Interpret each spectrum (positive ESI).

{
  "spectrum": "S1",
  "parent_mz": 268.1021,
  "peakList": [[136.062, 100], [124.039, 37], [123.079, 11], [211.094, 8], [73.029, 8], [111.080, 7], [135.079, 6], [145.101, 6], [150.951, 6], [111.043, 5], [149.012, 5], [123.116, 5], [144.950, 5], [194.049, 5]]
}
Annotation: Tentatively Adenosine, Nc1ncnc2c1ncn2C1OC(CO)C(O)C1O (C10H13N5O4, [M+H]+). This scan alone may not settle the call. Estimated probability 0.55. Observed at 0.3 min.
Structure candidates for C10H13N5O4 [M+H]+, most likely first: Adenosine, Nc1ncnc2c1ncn2C1OC(CO)C(O)C1O: 0.55 | other: 0.45
Peak assignments: 73.029 C3H5O2+ | 111.043 C6H7O2+ | 111.080 C7H11O+ | 124.039 C6H6NO2+ | 136.062 C5H6N5+

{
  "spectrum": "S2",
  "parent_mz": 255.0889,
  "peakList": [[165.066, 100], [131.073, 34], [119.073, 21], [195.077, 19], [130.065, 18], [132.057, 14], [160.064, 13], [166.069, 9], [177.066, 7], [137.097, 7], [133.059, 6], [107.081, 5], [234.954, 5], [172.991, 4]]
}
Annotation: Tentative formulas, best first: C13H11N4O2+, score 0.08. Small ions: 137.097 C9H13O+, 130.065 C9H8N+. Possible markers: 130.065 (indole methylene). Observed at 1.6 min.

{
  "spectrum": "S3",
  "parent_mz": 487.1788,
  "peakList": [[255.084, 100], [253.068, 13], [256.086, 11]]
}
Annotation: Tentative formulas, best first: C22H31O12+, score 0.20. Observed at 2.1 min.

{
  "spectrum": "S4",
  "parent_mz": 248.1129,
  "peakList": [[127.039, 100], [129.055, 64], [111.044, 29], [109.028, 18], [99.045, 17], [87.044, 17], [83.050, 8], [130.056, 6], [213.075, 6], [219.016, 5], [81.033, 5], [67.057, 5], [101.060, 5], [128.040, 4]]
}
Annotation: Ion C10H18NO6+, likely [M+NH4]+ of C10H14O6; structure open. Estimated probability 0.78. Observed at 2.1 min.
Peak assignments: 81.033 C5H5O+ | 83.050 C5H7O+ | 87.044 C4H7O2+ | 99.045 C5H7O2+ | 101.060 C5H9O2+ | 109.028 C6H5O2+ | 111.044 C6H7O2+ | 127.039 C6H7O3+ | 129.055 C6H9O3+ | 213.075 C10H13O5+

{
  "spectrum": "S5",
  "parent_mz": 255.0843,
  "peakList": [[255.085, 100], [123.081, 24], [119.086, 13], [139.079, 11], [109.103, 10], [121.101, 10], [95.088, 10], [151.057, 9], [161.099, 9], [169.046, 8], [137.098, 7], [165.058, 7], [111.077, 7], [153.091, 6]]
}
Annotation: Composition C10H16NaO6+; not identified further. This ion alone may not settle the call. Observed at 2.3 min.

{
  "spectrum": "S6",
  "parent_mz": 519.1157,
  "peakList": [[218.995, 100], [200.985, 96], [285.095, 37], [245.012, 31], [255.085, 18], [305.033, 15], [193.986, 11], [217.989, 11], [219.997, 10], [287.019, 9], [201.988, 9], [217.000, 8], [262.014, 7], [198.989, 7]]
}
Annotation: Probably not a sample metabolite as such: iron adduct ion, FeC18H32O12Na+. Estimated probability 0.58. Observed at 2.4 min.

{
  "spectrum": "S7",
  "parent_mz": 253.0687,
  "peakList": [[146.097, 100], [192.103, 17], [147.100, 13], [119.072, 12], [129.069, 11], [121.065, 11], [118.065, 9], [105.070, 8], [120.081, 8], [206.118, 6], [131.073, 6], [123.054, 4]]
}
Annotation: Small ions: 129.069 C10H9+, 118.065 C8H8N+. Observed at 2.5 min.

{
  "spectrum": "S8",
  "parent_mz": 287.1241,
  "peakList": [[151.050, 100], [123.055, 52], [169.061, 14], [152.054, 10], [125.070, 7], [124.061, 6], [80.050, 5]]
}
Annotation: Tentative composition C15H20NaO4+. This ion alone may not settle the call. Some main peaks are unassigned, so the spectrum may be mixed. Observed at 2.6 min.

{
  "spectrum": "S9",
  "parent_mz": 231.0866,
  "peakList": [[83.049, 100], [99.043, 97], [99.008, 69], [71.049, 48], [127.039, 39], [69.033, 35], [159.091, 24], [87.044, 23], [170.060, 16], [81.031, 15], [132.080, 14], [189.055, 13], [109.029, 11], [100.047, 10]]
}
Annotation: Tentative composition C10H15O6+. Estimated probability 0.88. Observed at 2.6 min.
Structure candidates for C10H14O6 [M+H]+, most likely first: COCOC1C2CC(=O)C(O2)C1OC(C)=O: 0.14 | CC(=O)OC1C(C)OC2CC(=O)OC2C1O: 0.10 | CC(=O)OC1C(O)C(O)C=CC12OCCO2: 0.10 | CC(=O)OC1COC2C(OC(C)=O)COC12: 0.05 | other: 0.61
Peak assignments: 69.033 C4H5O+ | 71.049 C4H7O+ | 83.049 C5H7O+ | 87.044 C4H7O2+ | 99.008 C4H3O3+ | 99.043 C5H7O2+ | 109.029 C6H5O2+ | 127.039 C6H7O3+

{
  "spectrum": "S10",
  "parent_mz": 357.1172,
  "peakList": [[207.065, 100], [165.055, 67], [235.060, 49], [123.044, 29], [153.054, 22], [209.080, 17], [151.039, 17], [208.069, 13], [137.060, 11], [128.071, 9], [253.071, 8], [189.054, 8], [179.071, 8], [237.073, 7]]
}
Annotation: Ion C16H21O9+, likely [M+H]+ of C16H20O9; structure open. Estimated probability 0.81. Observed at 2.6 min.
Peak assignments: 137.060 C8H9O2+ | 151.039 C8H7O3+ | 153.054 C8H9O3+ | 165.055 C9H9O3+ | 179.071 C10H11O3+ | 189.054 C11H9O3+ | 207.065 C11H11O4+ | 209.080 C11H13O4+ | 235.060 C12H11O5+ | 253.071 C12H13O6+

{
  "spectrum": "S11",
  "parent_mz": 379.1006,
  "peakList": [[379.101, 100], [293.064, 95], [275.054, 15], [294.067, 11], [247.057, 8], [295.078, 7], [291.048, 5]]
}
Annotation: Ion C16H20NaO9+, likely [M+Na]+ of C16H20O9; structure open. This ion alone may not settle the call. Estimated probability 0.75. Observed at 2.6 min.
Peak assignments: 247.057 C11H12NaO5+ | 295.078 C12H16NaO7+ | 379.101 C16H20NaO9+ (precursor)

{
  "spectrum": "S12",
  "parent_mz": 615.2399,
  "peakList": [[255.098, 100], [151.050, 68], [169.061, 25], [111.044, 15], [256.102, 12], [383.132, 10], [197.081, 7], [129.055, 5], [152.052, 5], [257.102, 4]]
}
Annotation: Tentative formulas, best first: C27H39N2O14+, score 0.20. Observed at 2.7 min.

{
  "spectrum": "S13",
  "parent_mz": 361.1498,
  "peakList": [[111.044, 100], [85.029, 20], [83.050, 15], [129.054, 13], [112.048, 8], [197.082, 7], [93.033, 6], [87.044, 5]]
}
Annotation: Ion C16H25O9+, likely [M+H]+ of C16H24O9; structure open. Estimated probability 0.86. Observed at 2.7 min.
Peak assignments: 83.050 C5H7O+ | 85.029 C4H5O2+ | 87.044 C4H7O2+ | 93.033 C6H5O+ | 111.044 C6H7O2+ | 129.054 C6H9O3+ | 197.082 C10H13O4+

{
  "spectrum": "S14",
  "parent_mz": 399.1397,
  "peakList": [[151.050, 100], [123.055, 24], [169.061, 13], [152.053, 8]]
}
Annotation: Tentative formulas, best first: C17H23N2O9+, score 0.58. The first would be C17H22N2O9 as [M+H]+. If C17H23N2O9+: assigned ions: 169.061 C7H9N2O3+, 151.050 C7H7N2O2+. Observed at 2.9 min.

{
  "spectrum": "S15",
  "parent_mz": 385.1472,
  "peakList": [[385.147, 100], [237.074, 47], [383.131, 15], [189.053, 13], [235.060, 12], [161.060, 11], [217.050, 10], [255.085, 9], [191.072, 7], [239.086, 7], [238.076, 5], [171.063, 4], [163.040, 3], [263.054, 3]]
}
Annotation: Unknown. Observed at 2.9 min.

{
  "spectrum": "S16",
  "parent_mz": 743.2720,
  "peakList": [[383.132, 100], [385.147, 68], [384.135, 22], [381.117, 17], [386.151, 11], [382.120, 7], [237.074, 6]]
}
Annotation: Ion C32H48NaO18+, likely [2M+Na]+ of C16H24O9; structure open. This ion alone may not settle the call. Estimated probability 0.78. Observed at 2.9 min.

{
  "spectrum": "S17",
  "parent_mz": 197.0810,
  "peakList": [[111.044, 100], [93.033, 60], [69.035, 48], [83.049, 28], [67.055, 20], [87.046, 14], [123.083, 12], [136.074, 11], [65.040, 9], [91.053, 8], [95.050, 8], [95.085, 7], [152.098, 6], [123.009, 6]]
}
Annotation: Ion C10H13O4+, likely [M+H]+ of C10H12O4; structure open. Estimated probability 0.70. Observed at 3.0 min.
Peak assignments: 67.055 C5H7+ | 69.035 C4H5O+ | 83.049 C5H7O+ | 91.053 C7H7+ | 93.033 C6H5O+ | 95.050 C6H7O+ | 95.085 C7H11+ | 111.044 C6H7O2+

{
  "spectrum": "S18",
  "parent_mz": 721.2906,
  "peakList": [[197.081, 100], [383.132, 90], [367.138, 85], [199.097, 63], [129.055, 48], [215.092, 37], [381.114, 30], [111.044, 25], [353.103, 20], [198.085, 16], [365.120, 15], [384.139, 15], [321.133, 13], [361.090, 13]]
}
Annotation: Tentative composition C32H49O18+. Estimated probability 0.73. Observed at 3.0 min.
Peak assignments: 111.044 C6H7O2+ | 129.055 C6H9O3+ | 197.081 C10H13O4+ | 199.097 C10H15O4+ | 215.092 C10H15O5+ | 321.133 C17H21O6+ | 353.103 C20H17O6+ | 361.090 C18H17O8+ | 365.120 C18H21O8+ | 367.138 C18H23O8+ | 383.132 C18H23O9+

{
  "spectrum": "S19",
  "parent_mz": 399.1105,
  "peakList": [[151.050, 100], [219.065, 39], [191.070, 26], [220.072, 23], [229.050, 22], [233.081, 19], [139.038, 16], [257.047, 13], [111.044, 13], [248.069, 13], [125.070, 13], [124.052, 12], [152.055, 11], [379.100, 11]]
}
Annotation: Tentative formulas, best first: C20H20N2O5P+, score 0.18. Observed at 3.0 min.

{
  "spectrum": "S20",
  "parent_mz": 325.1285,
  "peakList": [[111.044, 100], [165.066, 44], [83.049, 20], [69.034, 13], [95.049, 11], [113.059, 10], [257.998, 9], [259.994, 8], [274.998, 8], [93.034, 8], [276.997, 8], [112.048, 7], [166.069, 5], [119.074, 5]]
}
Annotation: Tentative composition C16H21O7+. Estimated probability 0.73. Observed at 3.2 min.
Peak assignments: 69.034 C4H5O+ | 83.049 C5H7O+ | 93.034 C6H5O+ | 95.049 C6H7O+ | 111.044 C6H7O2+ | 113.059 C6H9O2+

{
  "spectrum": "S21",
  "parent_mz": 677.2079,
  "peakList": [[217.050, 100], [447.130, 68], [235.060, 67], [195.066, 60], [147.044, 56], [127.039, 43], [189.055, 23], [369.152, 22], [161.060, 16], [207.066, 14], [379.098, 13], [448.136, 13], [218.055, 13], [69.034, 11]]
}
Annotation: Tentative composition C32H37O16+. Estimated probability 0.79. Observed at 3.2 min.
Peak assignments: 69.034 C4H5O+ | 127.039 C6H7O3+ | 147.044 C9H7O2+ | 161.060 C10H9O2+ | 189.055 C11H9O3+ | 195.066 C10H11O4+ | 207.066 C11H11O4+ | 217.050 C12H9O4+ | 235.060 C12H11O5+ | 369.152 C18H25O8+ | 447.130 C22H23O10+

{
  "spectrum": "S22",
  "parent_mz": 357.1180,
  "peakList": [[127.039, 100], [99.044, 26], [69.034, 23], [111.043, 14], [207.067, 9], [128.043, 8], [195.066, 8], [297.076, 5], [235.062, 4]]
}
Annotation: Ion C16H21O9+, likely [M+H]+ of C16H20O9; structure open. Estimated probability 0.81. Observed at 3.3 min.
Peak assignments: 69.034 C4H5O+ | 99.044 C5H7O2+ | 111.043 C6H7O2+ | 127.039 C6H7O3+ | 195.066 C10H11O4+

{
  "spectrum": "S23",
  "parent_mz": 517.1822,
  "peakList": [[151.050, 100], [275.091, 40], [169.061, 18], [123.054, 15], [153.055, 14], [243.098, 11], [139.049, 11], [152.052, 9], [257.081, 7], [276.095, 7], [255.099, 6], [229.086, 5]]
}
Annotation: Tentative formulas, best first: C25H29N2O10+, score 0.10. Observed at 3.4 min.

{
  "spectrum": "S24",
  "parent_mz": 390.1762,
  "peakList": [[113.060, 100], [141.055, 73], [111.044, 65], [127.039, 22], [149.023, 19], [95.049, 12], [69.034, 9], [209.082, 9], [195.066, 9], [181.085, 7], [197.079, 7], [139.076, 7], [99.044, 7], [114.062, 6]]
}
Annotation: Tentative formulas, best first: C17H28NO9+, score 0.72. The first would be C17H24O9 as [M+NH4]+. If C17H28NO9+: peaks explained: 209.082 C11H13O4+, 197.079 C10H13O4+, 181.085 C10H13O3+, 149.023 C8H5O3+, 141.055 C7H9O3+, 139.076 C8H11O2+, 127.039 C6H7O3+, 113.060 C6H9O2+, 111.044 C6H7O2+, 99.044 C5H7O2+, 95.049 C6H7O+, 69.034 C4H5O+. Observed at 3.4 min.

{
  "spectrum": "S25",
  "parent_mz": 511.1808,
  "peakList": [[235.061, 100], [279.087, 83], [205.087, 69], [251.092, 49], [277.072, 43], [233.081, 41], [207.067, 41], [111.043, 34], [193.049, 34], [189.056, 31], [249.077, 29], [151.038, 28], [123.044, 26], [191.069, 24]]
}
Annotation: Tentative composition C24H31O12+. Estimated probability 0.81. Observed at 3.4 min.
Peak assignments: 111.043 C6H7O2+ | 151.038 C8H7O3+ | 189.056 C11H9O3+ | 191.069 C11H11O3+ | 193.049 C10H9O4+ | 205.087 C12H13O3+ | 233.081 C13H13O4+ | 235.061 C12H11O5+ | 249.077 C13H13O5+ | 251.092 C13H15O5+ | 277.072 C14H13O6+ | 279.087 C14H15O6+

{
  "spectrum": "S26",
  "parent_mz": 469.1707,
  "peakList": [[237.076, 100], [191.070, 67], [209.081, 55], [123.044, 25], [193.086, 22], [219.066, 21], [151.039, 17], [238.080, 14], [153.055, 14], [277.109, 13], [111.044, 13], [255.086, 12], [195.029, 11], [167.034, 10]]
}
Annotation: Ion C22H29O11+, likely [M+H]+ of C22H28O11; structure open. Estimated probability 0.84. Observed at 3.4 min.
Peak assignments: 111.044 C6H7O2+ | 151.039 C8H7O3+ | 153.055 C8H9O3+ | 167.034 C8H7O4+ | 191.070 C11H11O3+ | 193.086 C11H13O3+ | 195.029 C9H7O5+ | 209.081 C11H13O4+ | 219.066 C12H11O4+ | 237.076 C12H13O5+ | 255.086 C12H15O6+ | 277.109 C15H17O5+

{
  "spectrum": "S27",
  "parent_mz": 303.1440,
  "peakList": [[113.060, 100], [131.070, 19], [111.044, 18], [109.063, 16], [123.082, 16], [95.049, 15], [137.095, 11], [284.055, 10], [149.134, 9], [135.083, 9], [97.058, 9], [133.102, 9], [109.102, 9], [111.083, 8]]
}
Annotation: Tentative composition C14H23O7+. Estimated probability 0.61. Observed at 3.4 min.
Peak assignments: 95.049 C6H7O+ | 109.102 C8H13+ | 111.044 C6H7O2+ | 113.060 C6H9O2+ | 131.070 C6H11O3+ | 133.102 C10H13+ | 137.095 C9H13O+

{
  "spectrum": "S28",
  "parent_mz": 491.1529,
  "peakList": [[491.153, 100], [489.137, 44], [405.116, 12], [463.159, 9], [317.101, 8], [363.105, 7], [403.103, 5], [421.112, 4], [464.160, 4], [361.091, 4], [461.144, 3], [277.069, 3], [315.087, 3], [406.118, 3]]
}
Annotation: Tentative composition C22H28NaO11+. This ion alone may not settle the call. Observed at 3.5 min.

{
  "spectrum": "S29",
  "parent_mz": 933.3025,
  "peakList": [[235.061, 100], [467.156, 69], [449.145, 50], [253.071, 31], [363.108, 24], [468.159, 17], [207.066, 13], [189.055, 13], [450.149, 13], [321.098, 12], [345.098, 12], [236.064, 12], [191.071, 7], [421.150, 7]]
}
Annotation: Tentative composition C44H53O22+. Estimated probability 0.58. Observed at 3.5 min.
Peak assignments: 189.055 C11H9O3+ | 191.071 C11H11O3+ | 207.066 C11H11O4+ | 235.061 C12H11O5+ | 253.071 C12H13O6+ | 321.098 C16H17O7+ | 345.098 C18H17O7+ | 363.108 C18H19O8+ | 421.150 C21H25O9+

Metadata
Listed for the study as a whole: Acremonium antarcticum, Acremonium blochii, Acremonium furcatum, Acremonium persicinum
Mass spectrometer: impact HD
Preparation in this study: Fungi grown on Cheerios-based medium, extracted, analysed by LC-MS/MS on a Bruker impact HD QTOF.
Method: LC-MS/MS, Bruker impact HD
Medium: Cheerios-based medium
Study: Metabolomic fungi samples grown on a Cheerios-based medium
